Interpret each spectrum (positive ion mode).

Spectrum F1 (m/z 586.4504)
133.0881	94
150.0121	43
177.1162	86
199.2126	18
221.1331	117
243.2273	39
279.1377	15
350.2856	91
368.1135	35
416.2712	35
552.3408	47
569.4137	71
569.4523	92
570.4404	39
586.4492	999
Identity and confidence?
Best ion formula, uncertain: C29H64NO10+. tR 2.5 min.

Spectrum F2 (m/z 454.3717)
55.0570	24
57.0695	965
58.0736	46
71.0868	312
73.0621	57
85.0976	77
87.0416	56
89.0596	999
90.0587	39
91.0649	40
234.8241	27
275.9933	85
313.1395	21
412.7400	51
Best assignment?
[M+NH4]+ of C23H48O7; a weak lead is CCCCCCCCCCCOCCOCCOCCOCCOCCOCCO or something close to it. Class: Organooxygen compounds. tR 2.5 min.
Fragment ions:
  57.0695: C4H9+
  71.0868: C5H11+
  89.0596: C4H9O2+
Ranked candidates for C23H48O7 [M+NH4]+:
  CCCCCCCCCCCOCCOCCOCCOCCOCCOCCO 0.53
  not listed 0.47

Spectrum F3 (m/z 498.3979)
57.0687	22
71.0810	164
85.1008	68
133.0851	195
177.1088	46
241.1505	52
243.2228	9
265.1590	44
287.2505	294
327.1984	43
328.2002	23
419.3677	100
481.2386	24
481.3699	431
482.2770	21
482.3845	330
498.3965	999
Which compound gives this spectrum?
Best ion formula, uncertain: C25H56NO8+. This scan alone may not settle the call. tR 2.5 min.

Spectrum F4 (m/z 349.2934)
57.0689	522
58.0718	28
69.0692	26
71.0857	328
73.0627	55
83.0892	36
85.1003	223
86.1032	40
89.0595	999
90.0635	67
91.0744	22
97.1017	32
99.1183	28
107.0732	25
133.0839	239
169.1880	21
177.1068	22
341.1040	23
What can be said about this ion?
[M+H]+ of C19H40O5; probably 2-[2-[2-(2-undecoxyethoxy)ethoxy]ethoxy]ethanol, CCCCCCCCCCCOCCOCCOCCOCCO or a near isomer. Class: Organooxygen compounds. tR 2.5 min.
Fragment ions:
  57.0689: C4H9+
  71.0857: C5H11+
  85.1003: C6H13+
Ranked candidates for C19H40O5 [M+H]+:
  2-[2-[2-(2-undecoxyethoxy)ethoxy]ethoxy]ethanol, CCCCCCCCCCCOCCOCCOCCOCCO 0.71
  not listed 0.29

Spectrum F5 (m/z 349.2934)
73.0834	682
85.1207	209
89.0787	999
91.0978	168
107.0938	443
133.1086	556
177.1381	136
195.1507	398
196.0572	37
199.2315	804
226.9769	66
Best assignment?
The ion is C19H41O5+. This scan alone may not settle the call. Some main peaks are unassigned, so the spectrum may be mixed. tR 2.6 min.

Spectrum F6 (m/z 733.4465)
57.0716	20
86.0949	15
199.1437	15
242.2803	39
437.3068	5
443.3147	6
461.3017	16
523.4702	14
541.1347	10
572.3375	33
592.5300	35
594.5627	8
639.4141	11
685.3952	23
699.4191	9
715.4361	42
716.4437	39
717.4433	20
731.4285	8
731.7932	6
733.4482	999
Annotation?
Mass differences fit H2O to 715.4361. Small ions: 86.0949 C5H12N+. tR 2.6 min.

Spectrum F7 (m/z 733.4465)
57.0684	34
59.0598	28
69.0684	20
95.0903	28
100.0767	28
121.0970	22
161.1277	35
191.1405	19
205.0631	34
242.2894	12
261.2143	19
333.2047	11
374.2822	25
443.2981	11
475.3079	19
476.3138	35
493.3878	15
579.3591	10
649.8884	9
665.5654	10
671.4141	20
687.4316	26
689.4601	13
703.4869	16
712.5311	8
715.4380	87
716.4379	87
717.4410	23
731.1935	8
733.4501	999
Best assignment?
Candidate ion formulas, none certain: C36H65N2O13+ 0.25. Mass differences fit H2O to 715.4380, CO2 to 689.4601. Small ions: 100.0767 C5H10NO+, 69.0684 C5H9+, 59.0598 C2H7N2+, 57.0684 C4H9+. tR 2.6 min.

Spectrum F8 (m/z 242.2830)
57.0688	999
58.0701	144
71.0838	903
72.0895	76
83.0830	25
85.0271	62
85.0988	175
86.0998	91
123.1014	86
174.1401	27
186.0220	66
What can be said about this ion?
The ion is C16H36N+. This scan alone may not settle the call. tR 2.6 min.
Fragment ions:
  57.0688: C4H9+
  71.0838: C5H11+

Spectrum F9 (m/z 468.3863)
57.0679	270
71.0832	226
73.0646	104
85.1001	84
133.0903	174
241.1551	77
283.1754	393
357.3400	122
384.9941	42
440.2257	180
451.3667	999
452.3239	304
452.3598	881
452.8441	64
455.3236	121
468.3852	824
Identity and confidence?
The ion is C24H54NO7+. This scan alone may not settle the call. tR 2.6 min.

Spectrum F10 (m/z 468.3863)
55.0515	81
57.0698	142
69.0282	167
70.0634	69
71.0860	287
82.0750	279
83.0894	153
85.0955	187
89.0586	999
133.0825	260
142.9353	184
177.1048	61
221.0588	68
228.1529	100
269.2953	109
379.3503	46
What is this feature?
The ion is C24H54NO7+. This scan alone may not settle the call. tR 2.6 min.

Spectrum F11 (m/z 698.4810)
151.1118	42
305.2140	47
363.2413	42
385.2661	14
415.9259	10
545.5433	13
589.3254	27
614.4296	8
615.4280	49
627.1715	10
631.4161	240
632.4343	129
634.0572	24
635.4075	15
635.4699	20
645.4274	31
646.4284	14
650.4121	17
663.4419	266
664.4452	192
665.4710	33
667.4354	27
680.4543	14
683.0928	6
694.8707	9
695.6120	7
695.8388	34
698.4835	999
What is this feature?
Candidate ion formulas, none certain: C38H68NO10+ 0.30. Mass differences fit CH5N to 667.4354, H2O + NH3 to 663.4419. tR 2.7 min.

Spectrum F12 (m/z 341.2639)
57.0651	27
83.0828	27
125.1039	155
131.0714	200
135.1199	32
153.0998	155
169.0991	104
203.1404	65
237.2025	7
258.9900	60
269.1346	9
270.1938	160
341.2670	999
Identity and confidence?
The ion is C18H38NaO4+. This ion alone may not settle the call. tR 2.7 min.

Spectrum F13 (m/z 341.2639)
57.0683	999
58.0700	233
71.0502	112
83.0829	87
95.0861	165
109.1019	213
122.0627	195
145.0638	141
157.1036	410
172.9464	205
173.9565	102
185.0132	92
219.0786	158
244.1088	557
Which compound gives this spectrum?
The ion is C18H38NaO4+. This ion alone may not settle the call. Some main peaks are unassigned, so the spectrum may be mixed. tR 2.7 min.

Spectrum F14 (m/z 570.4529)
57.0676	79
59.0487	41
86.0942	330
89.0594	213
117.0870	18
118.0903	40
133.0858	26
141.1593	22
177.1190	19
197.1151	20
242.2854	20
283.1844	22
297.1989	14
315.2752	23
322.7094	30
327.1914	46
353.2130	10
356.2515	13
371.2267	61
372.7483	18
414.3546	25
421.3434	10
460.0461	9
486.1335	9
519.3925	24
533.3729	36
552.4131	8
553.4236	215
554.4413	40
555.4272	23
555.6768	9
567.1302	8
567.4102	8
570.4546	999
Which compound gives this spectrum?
The ion is C29H64NO9+. This scan alone may not settle the call. tR 2.7 min.

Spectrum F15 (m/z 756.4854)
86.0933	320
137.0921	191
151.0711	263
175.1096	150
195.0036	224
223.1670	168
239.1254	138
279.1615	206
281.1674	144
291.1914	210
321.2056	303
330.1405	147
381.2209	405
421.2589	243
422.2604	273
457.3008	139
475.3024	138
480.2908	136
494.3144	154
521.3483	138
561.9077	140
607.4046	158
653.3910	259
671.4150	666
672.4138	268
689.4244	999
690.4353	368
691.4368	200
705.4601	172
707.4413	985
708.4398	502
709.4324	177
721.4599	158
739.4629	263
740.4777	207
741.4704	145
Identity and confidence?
Best ion formula, uncertain: C40H70NO12+. tR 2.7 min.
Fragment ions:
  175.1096: C12H15O+
  223.1670: C14H23O2+
  239.1254: C13H19O4+
  321.2056: C19H29O4+
  330.1405: C11H24NO10+
  381.2209: C28H29O+
  421.2589: C24H37O6+
  457.3008: C21H45O10+
  475.3024: C28H43O6+
  494.3144: C27H44NO7+
  521.3483: C30H49O7+
  607.4046: C31H59O11+
  653.3910: C35H57O11+
  671.4150: C39H59O9+ (loss of CH11NO3)
  672.4138: C38H58NO9+ (loss of C2H12O3)
  689.4244: C39H61O10+ (loss of CH9NO2)
  690.4353: C35H64NO12+ (loss of C5H6)
  691.4368: C39H63O10+ (loss of CH7NO2)
  707.4413: C39H63O11+ (loss of CH7NO)
  739.4629: C40H67O12+ (loss of NH3)

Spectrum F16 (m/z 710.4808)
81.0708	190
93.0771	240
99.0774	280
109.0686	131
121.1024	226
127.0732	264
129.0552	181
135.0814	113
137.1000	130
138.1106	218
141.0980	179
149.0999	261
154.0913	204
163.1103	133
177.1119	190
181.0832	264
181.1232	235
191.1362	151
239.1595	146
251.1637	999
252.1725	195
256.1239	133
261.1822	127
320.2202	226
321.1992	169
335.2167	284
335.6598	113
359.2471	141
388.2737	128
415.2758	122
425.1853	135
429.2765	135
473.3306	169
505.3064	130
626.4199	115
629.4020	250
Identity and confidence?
Small ions: 121.1024 C9H13+, 81.0708 C6H9+. tR 2.7 min.

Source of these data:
Organism: Antarctic bacteria
Mass spectrometer: Agilent QTOF
Sample: treatment: untreated control; medium: ISP4
Project: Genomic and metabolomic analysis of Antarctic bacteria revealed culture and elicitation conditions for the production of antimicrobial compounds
Tags: Metabolome, Antarctic, Bacteria
